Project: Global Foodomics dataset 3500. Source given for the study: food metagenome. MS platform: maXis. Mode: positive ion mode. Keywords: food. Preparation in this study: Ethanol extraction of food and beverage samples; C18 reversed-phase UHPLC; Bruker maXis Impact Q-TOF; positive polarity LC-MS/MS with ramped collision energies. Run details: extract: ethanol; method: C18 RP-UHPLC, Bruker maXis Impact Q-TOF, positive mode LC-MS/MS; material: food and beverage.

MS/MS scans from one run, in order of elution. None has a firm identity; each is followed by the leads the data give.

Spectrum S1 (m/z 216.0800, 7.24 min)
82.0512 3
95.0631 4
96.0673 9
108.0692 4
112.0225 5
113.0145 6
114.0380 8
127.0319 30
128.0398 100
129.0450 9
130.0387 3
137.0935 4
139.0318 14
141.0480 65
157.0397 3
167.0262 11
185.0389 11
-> [M+H]+ of C8H13N3O2S; a weak lead is Ovothiol B, CNC(Cc1c(S)ncn1C)C(=O)O or something close to it. Likely class: Carboxylic acids and derivatives.
Chance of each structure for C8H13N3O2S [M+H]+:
- Ovothiol B, CNC(Cc1c(S)ncn1C)C(=O)O: 0.42
- not listed: 0.58
Assigned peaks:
- 127.0319 C5H7N2S+ (loss of C3H7NO2)
- 139.0318 C6H7N2S+ (loss of C2H7NO2)
- 141.0480 C6H9N2S+ (loss of C2H5NO2)
- 167.0262 C7H7N2OS+ (loss of CH7NO)

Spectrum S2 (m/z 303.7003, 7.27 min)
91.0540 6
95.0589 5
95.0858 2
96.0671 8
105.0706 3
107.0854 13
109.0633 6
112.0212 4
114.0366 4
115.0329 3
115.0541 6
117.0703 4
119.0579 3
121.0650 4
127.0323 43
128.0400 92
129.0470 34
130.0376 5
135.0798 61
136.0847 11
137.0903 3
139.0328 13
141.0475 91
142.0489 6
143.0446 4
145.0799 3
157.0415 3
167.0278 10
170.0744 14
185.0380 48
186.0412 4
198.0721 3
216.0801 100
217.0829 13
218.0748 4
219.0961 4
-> Low-mass fragments fit 91.0540 C7H7+.

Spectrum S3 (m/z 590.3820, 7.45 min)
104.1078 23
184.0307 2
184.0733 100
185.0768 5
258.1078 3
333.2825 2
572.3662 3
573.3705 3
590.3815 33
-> Best ion formula, uncertain: C30H57NO8P+. Another ion of the same compound would help confirm this.
Assigned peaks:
- 104.1078 C5H14NO+
- 590.3815 C30H57NO8P+ precursor

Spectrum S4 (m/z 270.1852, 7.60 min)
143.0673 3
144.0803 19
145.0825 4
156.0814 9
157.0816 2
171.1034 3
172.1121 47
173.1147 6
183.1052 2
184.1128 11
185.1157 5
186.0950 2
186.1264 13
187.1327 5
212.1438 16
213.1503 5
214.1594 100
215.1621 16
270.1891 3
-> Ion C18H24NO+, likely [M+H]+ of C18H23NO; structure open.
Assigned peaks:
- 144.0803 C10H10N+
- 156.0814 C11H10N+
- 172.1121 C12H14N+ (loss of C6H10O)
- 212.1438 C15H18N+ (loss of C3H6O)
- 214.1594 C15H20N+ (loss of C3H4O)

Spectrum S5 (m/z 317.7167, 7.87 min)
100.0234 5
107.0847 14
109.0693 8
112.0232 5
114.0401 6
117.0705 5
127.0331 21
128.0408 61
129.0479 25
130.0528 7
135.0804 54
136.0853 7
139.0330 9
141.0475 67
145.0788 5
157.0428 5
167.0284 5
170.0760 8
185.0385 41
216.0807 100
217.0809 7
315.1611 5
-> Low-mass fragments fit 107.0847 C8H11+.

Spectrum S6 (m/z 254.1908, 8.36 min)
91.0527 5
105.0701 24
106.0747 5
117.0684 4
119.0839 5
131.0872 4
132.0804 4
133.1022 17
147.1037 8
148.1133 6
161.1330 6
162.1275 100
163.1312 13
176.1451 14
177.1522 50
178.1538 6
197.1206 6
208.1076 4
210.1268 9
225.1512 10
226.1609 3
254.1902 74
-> Low-mass fragments fit 162.1275 C11H16N+, 105.0701 C8H9+.

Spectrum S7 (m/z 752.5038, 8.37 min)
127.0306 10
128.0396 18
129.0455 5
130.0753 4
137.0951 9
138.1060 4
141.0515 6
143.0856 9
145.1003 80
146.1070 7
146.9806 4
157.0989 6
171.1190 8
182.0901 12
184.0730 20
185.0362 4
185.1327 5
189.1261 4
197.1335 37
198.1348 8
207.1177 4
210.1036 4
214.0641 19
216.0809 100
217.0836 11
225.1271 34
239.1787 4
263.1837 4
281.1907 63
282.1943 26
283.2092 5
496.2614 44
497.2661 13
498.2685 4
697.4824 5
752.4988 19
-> Low-mass fragments fit 145.1003 C11H13+, 143.0856 C11H11+.

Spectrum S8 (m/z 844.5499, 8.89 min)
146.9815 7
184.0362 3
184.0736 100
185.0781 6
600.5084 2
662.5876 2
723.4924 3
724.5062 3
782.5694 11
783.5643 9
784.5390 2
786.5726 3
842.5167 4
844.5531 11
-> Likely the lipid PC 40:9;O (C48H78NO9P, [M+H]+).

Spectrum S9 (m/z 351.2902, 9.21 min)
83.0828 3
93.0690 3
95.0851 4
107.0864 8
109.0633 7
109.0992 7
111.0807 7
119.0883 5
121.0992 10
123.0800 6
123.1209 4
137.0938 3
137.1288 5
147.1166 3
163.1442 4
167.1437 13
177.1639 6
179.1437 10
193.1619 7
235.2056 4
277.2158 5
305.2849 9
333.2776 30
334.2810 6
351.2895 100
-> [M+H]+ of C22H38O3; a weak lead is 3,4-Dimethyl-5-pentyl-2-furanundecanoic acid, CCCCCc1oc(CCCCCCCCCCC(=O)O)c(C)c1C or something close to it. This scan alone may not settle the call.
Chance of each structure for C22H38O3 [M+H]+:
- 3,4-Dimethyl-5-pentyl-2-furanundecanoic acid, CCCCCc1oc(CCCCCCCCCCC(=O)O)c(C)c1C: 0.54
- not listed: 0.46
Assigned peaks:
- 93.0690 C7H9+
- 95.0851 C7H11+
- 111.0807 C7H11O+
- 123.0800 C8H11O+
- 147.1166 C11H15+
- 167.1437 C11H19O+
- 177.1639 C13H21+
- 179.1437 C12H19O+
- 235.2056 C16H27O+
- 277.2158 C18H29O2+ (loss of C4H10O)
- 333.2776 C22H37O2+ (loss of H2O)
- 351.2895 C22H39O3+ precursor

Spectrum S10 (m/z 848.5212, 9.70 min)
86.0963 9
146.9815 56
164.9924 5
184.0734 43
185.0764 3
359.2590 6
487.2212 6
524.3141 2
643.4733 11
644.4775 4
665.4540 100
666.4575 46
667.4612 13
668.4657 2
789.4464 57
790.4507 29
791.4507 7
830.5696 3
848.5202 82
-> Likely the lipid PC 40:10 (C48H76NO8P, [M+Na]+).
Assigned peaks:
- 86.0963 C5H12N+
- 146.9815 C2H5NaO4P+
- 164.9924 C2H7NaO5P+
- 359.2590 C23H35O3+
- 487.2212 C25H37NaO6P+
- 789.4464 C45H67NaO8P+ (loss of C3H9N)
- 790.4507 C45H68NaO8P+•
- 848.5202 C48H76NNaO8P+ precursor

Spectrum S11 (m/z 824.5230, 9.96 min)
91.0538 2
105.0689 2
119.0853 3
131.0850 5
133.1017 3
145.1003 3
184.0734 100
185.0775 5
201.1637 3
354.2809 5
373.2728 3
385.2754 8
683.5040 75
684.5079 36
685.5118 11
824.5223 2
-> Best ion formula, uncertain: C46H76NNaO8P+. This scan alone may not settle the call.
Assigned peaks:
- 131.0850 C10H11+
- 683.5040 C42H70NO4P+•
- 824.5223 C46H76NNaO8P+ precursor

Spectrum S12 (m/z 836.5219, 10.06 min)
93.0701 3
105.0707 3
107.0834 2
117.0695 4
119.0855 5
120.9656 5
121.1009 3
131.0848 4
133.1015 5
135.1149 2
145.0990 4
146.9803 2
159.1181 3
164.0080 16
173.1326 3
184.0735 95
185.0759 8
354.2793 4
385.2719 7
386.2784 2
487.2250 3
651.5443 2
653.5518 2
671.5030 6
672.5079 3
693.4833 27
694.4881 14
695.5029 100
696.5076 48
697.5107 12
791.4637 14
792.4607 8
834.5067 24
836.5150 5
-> Best ion formula, uncertain: C49H75NO8P+. Likely class: Glycerophospholipids.
Assigned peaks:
- 119.0855 C9H11+
- 131.0848 C10H11+
- 133.1015 C10H13+
- 354.2793 C24H36NO+
- 693.4833 C40H70O7P+
- 695.5029 C47H67O4+
- 791.4637 C47H68O8P+ (loss of C2H7N)
- 792.4607 C46H67NO8P+ (loss of C3H8)
- 836.5150 C49H75NO8P+ precursor

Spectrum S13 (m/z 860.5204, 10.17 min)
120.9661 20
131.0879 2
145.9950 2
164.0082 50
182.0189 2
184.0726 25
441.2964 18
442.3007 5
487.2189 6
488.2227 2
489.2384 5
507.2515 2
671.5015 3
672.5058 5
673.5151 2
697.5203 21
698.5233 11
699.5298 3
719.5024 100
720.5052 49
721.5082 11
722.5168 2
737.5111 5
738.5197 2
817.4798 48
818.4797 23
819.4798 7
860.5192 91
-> Best ion formula, uncertain: C49H76NNaO8P+. Likely class: Glycerophospholipids.
Assigned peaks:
- 164.0082 C2H8NNaO4P+
- 697.5203 C47H69O4+
- 817.4798 C47H71NaO8P+ (loss of C2H5N)
- 860.5192 C49H76NNaO8P+ precursor

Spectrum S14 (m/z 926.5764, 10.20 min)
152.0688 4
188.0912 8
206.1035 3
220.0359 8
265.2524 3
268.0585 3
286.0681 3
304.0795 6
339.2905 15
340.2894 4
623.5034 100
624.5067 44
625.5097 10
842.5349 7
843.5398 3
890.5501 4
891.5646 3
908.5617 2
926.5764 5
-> [M+H]+ of C49H84NO13P; a weak lead is CCC=CCC=CCC=CCC=CCC=CCC=CCCC(=O)OC(COC(=O)CCCCCCCCCCCCCCC)COP(=O)(O)OCCNCC1(O)OCC(O)C(O)C1O or something close to it. Likely class: Glycerophospholipids.
Chance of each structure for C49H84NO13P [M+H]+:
- CCC=CCC=CCC=CCC=CCC=CCC=CCCC(=O)OC(COC(=O)CCCCCCCCCCCCCCC)COP(=O)(O)OCCNCC1(O)OCC(O)C(O)C1O: 0.56
- not listed: 0.44
Assigned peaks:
- 188.0912 C8H14NO4+
- 220.0359 C7H11NO5P+
- 304.0795 C8H19NO9P+
- 339.2905 C24H37N+•
- 623.5034 C41H67O4+
- 842.5349 C48H77NO9P+ (loss of CH8O4)
- 926.5764 C49H85NO13P+ precursor

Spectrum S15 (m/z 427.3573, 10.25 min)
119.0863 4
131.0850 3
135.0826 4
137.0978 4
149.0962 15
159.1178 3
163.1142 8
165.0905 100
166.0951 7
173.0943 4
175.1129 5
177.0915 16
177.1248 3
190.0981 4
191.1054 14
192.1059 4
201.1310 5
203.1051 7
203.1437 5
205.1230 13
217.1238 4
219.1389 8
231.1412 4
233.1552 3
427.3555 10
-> Ion C29H47O2+, likely [M+H]+ of C29H46O2; structure open. This scan alone may not settle the call.
Chance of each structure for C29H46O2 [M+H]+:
- CC(C)=CCCC(C)=CCCC(C)CCCC1(C)CCc2c(C)c(O)c(C)c(C)c2O1: 0.30
- CC(C)=CCCC(C)=CCCC(C)=CCCC(C)CCc1c(C)c(O)c(C)c(C)c1O: 0.05
- not listed: 0.65
Assigned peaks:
- 149.0962 C10H13O+
- 165.0905 C10H13O2+
- 177.0915 C11H13O2+
- 191.1054 C12H15O2+
- 203.1437 C14H19O+
- 205.1230 C13H17O2+
- 427.3555 C29H47O2+ precursor
